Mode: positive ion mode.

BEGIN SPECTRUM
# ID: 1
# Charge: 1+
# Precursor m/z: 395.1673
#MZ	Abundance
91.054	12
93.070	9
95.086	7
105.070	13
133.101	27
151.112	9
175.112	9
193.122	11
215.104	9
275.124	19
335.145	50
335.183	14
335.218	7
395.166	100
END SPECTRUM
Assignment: Precursor loses C2H4O2 to 335.145, C6H12O6 to 215.104. Small ions: 151.112 C10H15O+, 105.070 C8H9+, 95.086 C7H11+, 93.070 C7H9+, 91.054 C7H7+. No confident formula. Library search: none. RT 300 s.

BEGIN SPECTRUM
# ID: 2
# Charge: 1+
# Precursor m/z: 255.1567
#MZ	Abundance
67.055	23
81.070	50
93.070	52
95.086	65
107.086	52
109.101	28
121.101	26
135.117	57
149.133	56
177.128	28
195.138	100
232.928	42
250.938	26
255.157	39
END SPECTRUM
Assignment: No confident formula. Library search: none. RT 301 s.

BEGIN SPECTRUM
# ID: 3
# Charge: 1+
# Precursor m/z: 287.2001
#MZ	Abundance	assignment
56.965	23
81.070	18	C6H9+
93.070	18	C7H9+
95.086	24	C7H11+
97.065	46	C6H9O+
107.086	19	C8H11+
109.065	22	C7H9O+
109.101	16	C8H13+
149.133	18	C11H17+
173.133	39	C13H17+
237.150	16
246.156	17
269.191	18	C19H25O+ (loss of H2O)
287.200	100	C19H27O2+ (precursor)
END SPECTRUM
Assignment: C19H27O2+; most likely C19H26O2 as [M+H]+. No structure assigned. RT 302 s.

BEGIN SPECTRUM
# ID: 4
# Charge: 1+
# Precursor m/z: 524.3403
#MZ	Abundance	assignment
81.070	16	C6H9+
89.060	20
95.085	14	C7H11+
122.027	100	C3H8NO2S+
135.117	12	C10H15+
145.101	18	C11H13+
161.133	16	C12H17+
349.289	30	C26H37+
367.299	16	C26H39O+
405.186	14
445.253	13
465.207	24
488.319	13	C29H46NO3S+ (loss of 2 H2O)
506.330	29	C29H48NO4S+ (loss of H2O)
END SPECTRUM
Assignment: C29H50NO5S+; most likely C29H49NO5S as [M+H]+. No structure assigned. Class: Steroids and steroid derivatives. RT 302 s.

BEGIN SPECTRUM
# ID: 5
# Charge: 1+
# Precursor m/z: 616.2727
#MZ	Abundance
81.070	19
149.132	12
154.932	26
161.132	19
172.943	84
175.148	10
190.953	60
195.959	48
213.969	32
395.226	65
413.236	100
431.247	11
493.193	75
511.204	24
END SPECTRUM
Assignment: Small ions: 161.132 C12H17+, 149.132 C11H17+, 81.070 C6H9+. No confident formula. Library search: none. RT 302 s.

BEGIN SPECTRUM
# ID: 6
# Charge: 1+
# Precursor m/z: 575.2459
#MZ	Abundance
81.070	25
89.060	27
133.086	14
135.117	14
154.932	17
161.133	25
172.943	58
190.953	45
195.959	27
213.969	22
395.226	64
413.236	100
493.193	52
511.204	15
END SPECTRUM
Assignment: Small ions: 161.133 C12H17+, 135.117 C10H15+, 89.060 C4H9O2+, 81.070 C6H9+. No confident formula. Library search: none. RT 303 s.

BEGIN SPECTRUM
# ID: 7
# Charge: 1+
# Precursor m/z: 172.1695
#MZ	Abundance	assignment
57.070	8	C4H9+ (*CCCC)
69.070	1	C5H9+
71.049	1	C4H7O+
71.086	2	C5H11+ (*CCCCC)
74.060	5	C3H8NO+ (loss of C7H14)
85.101	1	C6H13+ (*CCCCCC)
88.076	22	C4H10NO+ (*CCCC(N)=O)
102.091	12	C5H12NO+ (*CCCCC(N)=O)
116.107	3	C6H14NO+ (*CCCCCC(N)=O)
122.019	6
123.039	2
132.004	2
150.014	10
172.170	100	C10H22NO+ (precursor)
END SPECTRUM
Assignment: Likely Decanamide, CCCCCCCCCC(N)=O (C10H21NO, [M+H]+). Class: Fatty Acyls. RT 305 s.
Chance of each structure for C10H21NO [M+H]+: Decanamide, CCCCCCCCCC(N)=O: 0.71; none of these: 0.29

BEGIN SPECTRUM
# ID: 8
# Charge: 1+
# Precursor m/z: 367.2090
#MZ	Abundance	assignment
81.070	10	C6H9+
93.070	6	C7H9+
95.085	13	C7H11+
109.101	7	C8H13+
121.101	6	C9H13+
149.133	9	C11H17+
165.128	11	C11H17O+
171.138	29	C10H19O2+
247.130	17	C13H20NaO3+
247.167	15	C14H24NaO2+
307.152	25	C15H24NaO5+ (loss of C3H8O)
307.188	47	C16H28NaO4+ (loss of C2H4O2)
309.166	7	C15H26NaO5+ (loss of C3H6O)
367.209	100	C18H32NaO6+ (precursor)
END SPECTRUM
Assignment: C18H32NaO6+; most likely C18H32O6 as [M+Na]+. No structure assigned. RT 305 s.

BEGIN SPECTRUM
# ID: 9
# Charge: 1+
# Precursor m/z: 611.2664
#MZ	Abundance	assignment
81.070	35	C6H9+
89.060	80	C4H9O2+
91.054	36	C7H7+
119.086	30	C9H11+
131.085	34	C10H11+
133.086	41
143.086	31	C11H11+
169.101	30	C13H13+
171.117	82	C13H15+
229.159	29	C16H21O+
431.203	38	C22H32NaO7+
491.224	46	C24H36NaO9+
551.245	58	C26H40NaO11+ (loss of C2H4O2)
611.265	100	C28H44NaO13+ (precursor)
END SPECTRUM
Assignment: Tentative composition C28H44NaO13+. RT 306 s.

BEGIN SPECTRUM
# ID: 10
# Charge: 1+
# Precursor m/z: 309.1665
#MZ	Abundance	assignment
81.034	9	C5H5O+
93.070	10	C7H9+
95.085	9	C7H11+
107.086	11	C8H11+
109.101	8	C8H13+
167.143	32	C11H19O+
171.138	23	C10H19O2+
249.146	71	C13H22NaO3+ (loss of C2H4O2)
249.183	14
273.185	9
286.932	15
287.116	19
291.197	9
309.167	100	C15H26NaO5+ (precursor)
END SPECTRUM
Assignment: Tentative composition C15H26NaO5+. A better scan would help confirm this. RT 307 s.

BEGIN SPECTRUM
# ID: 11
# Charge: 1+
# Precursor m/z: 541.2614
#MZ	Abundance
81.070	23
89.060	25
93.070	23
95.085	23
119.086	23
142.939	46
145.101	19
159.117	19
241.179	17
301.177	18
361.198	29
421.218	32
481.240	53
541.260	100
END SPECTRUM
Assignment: Precursor loses C2H4O2 to 481.240, C6H12O6 to 361.198. Small ions: 159.117 C12H15+, 145.101 C11H13+, 119.086 C9H11+, 95.085 C7H11+, 93.070 C7H9+, 89.060 C4H9O2+, 81.070 C6H9+. No confident formula. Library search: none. RT 307 s.

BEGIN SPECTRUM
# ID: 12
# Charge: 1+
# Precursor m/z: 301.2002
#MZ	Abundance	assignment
67.055	44	C5H7+
81.070	82	C6H9+
89.060	80	C4H9O2+
93.070	51	C7H9+
95.086	100	C7H11+
107.086	57	C8H11+
109.101	44	C8H13+
121.101	52	C9H13+
133.086	45
173.133	84	C13H17+
191.143	44	C13H19O+
237.149	39	C14H21O3+ (loss of C2H8O2)
255.159	41	C14H23O4+ (loss of C2H6O)
259.148	85
END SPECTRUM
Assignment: Tentative composition C16H29O5+. RT 308 s.

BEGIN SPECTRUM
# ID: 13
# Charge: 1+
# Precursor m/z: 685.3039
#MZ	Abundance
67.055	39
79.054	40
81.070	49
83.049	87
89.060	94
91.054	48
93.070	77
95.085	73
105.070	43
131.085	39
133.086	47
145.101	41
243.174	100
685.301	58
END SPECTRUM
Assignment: Small ions: 145.101 C11H13+, 131.085 C10H11+, 105.070 C8H9+, 95.085 C7H11+, 93.070 C7H9+, 91.054 C7H7+, 89.060 C4H9O2+, 83.049 C5H7O+, 81.070 C6H9+, 79.054 C6H7+, 67.055 C5H7+. Candidate ion formulas, none certain: C33H49O15+ (score 0.38, explains 96%); C28H49N2O17+ (score 0.16, explains 100%); C26H54O18P+ (score 0.09, explains 100%). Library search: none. RT 308 s.

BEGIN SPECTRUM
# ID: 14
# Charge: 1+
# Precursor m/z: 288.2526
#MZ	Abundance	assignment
57.070	5	C4H9+
71.086	3	C5H11+
74.060	13	C3H8NO+
81.070	5	C6H9+
87.044	3	C4H7O2+
88.076	37	C4H10NO+
95.085	10	C7H11+
102.055	4	C4H8NO2+
109.101	4	C8H13+
120.065	6	C4H10NO3+
121.101	3	C9H13+
242.248	31	C15H32NO+ (loss of CH2O2)
270.242	5	C16H32NO2+ (loss of H2O)
288.253	100	C16H34NO3+ (precursor)
END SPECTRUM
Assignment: C16H34NO3+; most likely C16H33NO3 as [M+H]+. No structure assigned. RT 308 s.
Chance of each structure for C16H33NO3 [M+H]+: 2-[dodecyl(2-hydroxyethyl)amino]acetic acid, CCCCCCCCCCCCN(CCO)CC(=O)O: 0.25; none of these: 0.75

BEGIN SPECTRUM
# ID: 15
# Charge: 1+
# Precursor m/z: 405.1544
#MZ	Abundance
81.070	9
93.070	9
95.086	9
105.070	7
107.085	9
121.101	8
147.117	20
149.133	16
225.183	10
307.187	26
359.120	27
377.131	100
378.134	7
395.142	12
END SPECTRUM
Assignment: Tentative composition C16H30NaO8S+. A better scan would help confirm this. Some main peaks are unassigned, so the spectrum may be mixed. RT 311 s.

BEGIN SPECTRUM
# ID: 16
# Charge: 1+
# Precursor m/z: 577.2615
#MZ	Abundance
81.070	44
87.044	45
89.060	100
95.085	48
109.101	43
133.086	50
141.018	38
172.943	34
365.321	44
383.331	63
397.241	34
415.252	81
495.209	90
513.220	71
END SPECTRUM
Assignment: Small ions: 109.101 C8H13+, 95.085 C7H11+, 89.060 C4H9O2+, 87.044 C4H7O2+, 81.070 C6H9+. No confident formula. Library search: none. RT 312 s.

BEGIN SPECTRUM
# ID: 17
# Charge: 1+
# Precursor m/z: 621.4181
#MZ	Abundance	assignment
81.070	1	C6H9+
85.065	2	C5H9O+
87.044	5	C4H7O2+
89.060	8	C4H9O2+
93.070	1	C7H9+
126.055	2
131.070	2	C6H11O3+
133.086	5
138.055	2
204.087	3
245.190	2	C17H25O+
323.163	7
343.132	14
621.419	100	C30H62NaO11+ (precursor)
END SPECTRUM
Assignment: Tentative composition C30H62NaO11+. A better scan would help confirm this. RT 312 s.

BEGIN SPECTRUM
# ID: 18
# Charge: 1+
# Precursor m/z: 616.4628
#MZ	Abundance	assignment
57.034	6	C3H5O+
59.050	100	C3H7O+
115.075	5	C6H11O2+
117.091	39	C6H13O2+
175.133	13	C9H19O3+
233.175	4	C12H25O4+
END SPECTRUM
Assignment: Likely PPG (10), CC(O)COC(C)COC(C)COC(C)COC(C)COC(C)COC(C)COC(C)COC(C)COC(C)CO (C30H62O11, [M+NH4]+). Class: Organooxygen compounds. RT 313 s.
Chance of each structure for C30H62O11 [M+NH4]+: PPG (10), CC(O)COC(C)COC(C)COC(C)COC(C)COC(C)COC(C)COC(C)COC(C)COC(C)CO: 0.81; CC(O)COC(C)COC(C)COC(C)COC(C)COCC(C)OCC(C)OCC(C)OCC(C)OCC(C)O: 0.06; none of these: 0.13

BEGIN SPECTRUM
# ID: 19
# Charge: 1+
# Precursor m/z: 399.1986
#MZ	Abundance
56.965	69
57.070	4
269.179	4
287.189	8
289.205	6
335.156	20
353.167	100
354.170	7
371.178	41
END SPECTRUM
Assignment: The ion is C18H32NaO8+. This ion alone may not settle the call. Some main peaks are unassigned, so the spectrum may be mixed. RT 313 s.

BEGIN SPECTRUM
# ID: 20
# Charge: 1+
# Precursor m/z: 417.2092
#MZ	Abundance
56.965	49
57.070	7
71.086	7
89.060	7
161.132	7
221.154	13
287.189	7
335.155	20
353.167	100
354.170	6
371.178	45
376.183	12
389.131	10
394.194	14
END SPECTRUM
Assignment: Small ions: 161.132 C12H17+, 89.060 C4H9O2+, 71.086 C5H11+, 57.070 C4H9+. No confident formula. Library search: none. RT 314 s.

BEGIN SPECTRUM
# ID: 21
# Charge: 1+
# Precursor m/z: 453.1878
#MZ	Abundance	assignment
81.070	3	C6H9+
89.060	2
95.086	3	C7H11+
107.085	2	C8H11+
171.138	17	C10H19O2+
241.179	2	C14H25O3+
319.115	2	C15H20NaO6+
333.167	3	C17H26NaO5+
333.204	3
393.185	2
393.229	5
406.155	6
407.151	4
453.189	100	C24H30NaO7+ (precursor)
END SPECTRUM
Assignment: C24H30NaO7+; most likely C24H30O7 as [M+Na]+. No structure assigned. This ion alone may not settle the call. RT 315 s.

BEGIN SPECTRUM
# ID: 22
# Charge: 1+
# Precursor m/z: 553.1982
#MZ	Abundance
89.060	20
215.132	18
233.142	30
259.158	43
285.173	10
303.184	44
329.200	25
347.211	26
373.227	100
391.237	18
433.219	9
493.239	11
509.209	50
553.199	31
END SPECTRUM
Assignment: Precursor loses CO2 to 509.209. Small ions: 89.060 C4H9O2+. No confident formula. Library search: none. RT 316 s.

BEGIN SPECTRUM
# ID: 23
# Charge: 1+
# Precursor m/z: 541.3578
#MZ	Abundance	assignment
57.070	5	C4H9+
89.060	18	C4H9O2+
93.070	4	C7H9+
95.085	4	C7H11+
133.086	7
171.138	100	C10H19O2+
481.240	5
END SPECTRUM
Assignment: [M+H]+ of C26H52O11; best candidate, uncertain: CCCCCCCC(=O)OCCOCCOCCOCCOCCOCCOCCOCCOCCO. RT 316 s.
Chance of each structure for C26H52O11 [M+H]+: CCCCCCCC(=O)OCCOCCOCCOCCOCCOCCOCCOCCOCCO: 0.60; CCCCC(CC)C(=O)OCCOCCOCCOCCOCCOCCOCCOCCOCCO: 0.04; none of these: 0.36

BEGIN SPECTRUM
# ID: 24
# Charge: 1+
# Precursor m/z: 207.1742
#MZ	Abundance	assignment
81.070	24	C6H9+
84.960	100
95.085	25	C7H11+
102.970	19
107.085	18	C8H11+
109.101	28	C8H13+ (loss of C6H10O)
119.086	22	C9H11+ (loss of C5H12O)
123.117	20	C9H15+ (loss of C5H8O)
133.101	33
143.997	45
147.117	20	C11H15+ (loss of C3H8O)
184.969	36
189.164	80	C14H21+ (loss of H2O)
207.174	69	C14H23O+ (precursor)
END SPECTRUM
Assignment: C14H23O+; most likely C14H22O as [M+H]+. No structure assigned. RT 317 s.

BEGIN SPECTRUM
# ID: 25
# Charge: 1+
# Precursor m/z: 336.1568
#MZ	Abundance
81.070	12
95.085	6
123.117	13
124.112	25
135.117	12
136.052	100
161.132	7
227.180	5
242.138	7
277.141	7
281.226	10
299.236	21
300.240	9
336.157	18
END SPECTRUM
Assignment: Small ions: 161.132 C12H17+, 135.117 C10H15+, 124.112 C8H14N+, 123.117 C9H15+, 95.085 C7H11+, 81.070 C6H9+. Candidate ion formulas, none certain: C14H27NO6P+ (score 0.26, explains 76%). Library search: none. RT 318 s.

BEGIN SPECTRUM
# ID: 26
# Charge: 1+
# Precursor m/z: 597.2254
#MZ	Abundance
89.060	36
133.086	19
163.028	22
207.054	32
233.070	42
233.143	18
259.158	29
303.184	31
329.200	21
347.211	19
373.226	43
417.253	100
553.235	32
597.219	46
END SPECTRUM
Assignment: Precursor loses CO2 to 553.235. Small ions: 89.060 C4H9O2+. No confident formula. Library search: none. RT 319 s.

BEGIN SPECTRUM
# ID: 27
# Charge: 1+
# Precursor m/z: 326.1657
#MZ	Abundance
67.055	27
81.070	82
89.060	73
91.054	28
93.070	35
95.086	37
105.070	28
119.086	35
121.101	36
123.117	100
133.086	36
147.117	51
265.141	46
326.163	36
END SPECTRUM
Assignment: Small ions: 147.117 C11H15+, 123.117 C9H15+, 121.101 C9H13+, 119.086 C9H11+, 105.070 C8H9+, 95.086 C7H11+, 93.070 C7H9+, 91.054 C7H7+, 89.060 C4H9O2+, 81.070 C6H9+, 67.055 C5H7+. No confident formula. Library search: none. RT 320 s.

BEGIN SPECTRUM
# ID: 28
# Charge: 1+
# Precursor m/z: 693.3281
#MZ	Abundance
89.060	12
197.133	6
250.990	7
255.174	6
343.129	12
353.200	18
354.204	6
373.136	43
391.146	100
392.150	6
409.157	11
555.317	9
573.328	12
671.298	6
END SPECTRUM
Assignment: Small ions: 89.060 C4H9O2+. No confident formula. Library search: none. RT 320 s.

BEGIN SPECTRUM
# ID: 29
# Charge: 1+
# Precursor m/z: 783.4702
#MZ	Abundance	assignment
81.070	13	C6H9+
89.060	16	C4H9O2+
95.086	14	C7H11+
145.101	13	C11H13+
337.253	30	C24H33O+
338.256	35
355.263	86	C24H35O2+
356.267	100
357.270	16
373.274	61	C24H37O3+
374.277	71
391.284	13	C24H39O4+
447.242	16	C18H39O12+
783.472	23	C36H72NaO16+ (precursor)
END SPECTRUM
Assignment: The ion is C36H72NaO16+. This ion alone may not settle the call. RT 320 s.

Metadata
Organism or sample type: Homo sapiens
Mass spectrometer: Q Exactive
Study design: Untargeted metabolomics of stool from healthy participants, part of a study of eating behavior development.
Sample metadata: material: stool; extract: ethanol-water (9:1); method: C18 RP-UHPLC, Q Exactive, positive mode; clinical group: healthy
Project: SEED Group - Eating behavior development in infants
Tags: Metabolomics
